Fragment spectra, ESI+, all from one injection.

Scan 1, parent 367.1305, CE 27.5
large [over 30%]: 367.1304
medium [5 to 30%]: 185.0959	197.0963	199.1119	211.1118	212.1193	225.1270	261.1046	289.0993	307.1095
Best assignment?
Mass differences fit C2H4O2 to 307.1095. Tentative formulas, best first: C18H24O6P+ 0.36.

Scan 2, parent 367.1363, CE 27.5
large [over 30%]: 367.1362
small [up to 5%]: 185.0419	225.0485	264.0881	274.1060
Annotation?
Ion formula C16H24NaO8+; adduct and structure open.

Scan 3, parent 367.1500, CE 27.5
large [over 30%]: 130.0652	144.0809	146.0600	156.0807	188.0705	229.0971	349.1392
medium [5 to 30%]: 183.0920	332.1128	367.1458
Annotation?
[M+H]+ of C17H22N2O7; probably 1-beta-D-Glucopyranosyl-L-tryptophan, NC(Cc1cn(C2OC(CO)C(O)C(O)C2O)c2ccccc12)C(=O)O or a near isomer. (p = 0.85).
Ranked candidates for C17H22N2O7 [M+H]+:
Tryptophan 2-C-mannoside, NC(Cc1c(C2OC(CO)C(O)C(O)C2O)[nH]c2ccccc12)C(=O)O (30%)
1-beta-D-Glucopyranosyl-L-tryptophan, NC(Cc1cn(C2OC(CO)C(O)C(O)C2O)c2ccccc12)C(=O)O (22%)
O=C(O)C1Cc2c([nH]c3ccccc23)C(C(O)C(O)C(O)C(O)CO)N1 (3%)
not listed (45%)
Peak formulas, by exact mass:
m/z 349.1392 C17H21N2O6+
m/z 332.1128 C17H18NO6+
m/z 229.0971 C13H13N2O2+
m/z 188.0705 C11H10NO2+
m/z 183.0920 C12H11N2+
m/z 156.0807 C11H10N+
m/z 146.0600 C9H8NO+
m/z 144.0809 C10H10N+
m/z 130.0652 C9H8N+

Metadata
Organism listed for the study: Taxus wallichiana var. chinensis
Instrument: Q Exactive
Project: Reference metabolome of Taxus wallichiana var. chinensis, several tissues, redundant spectra removed
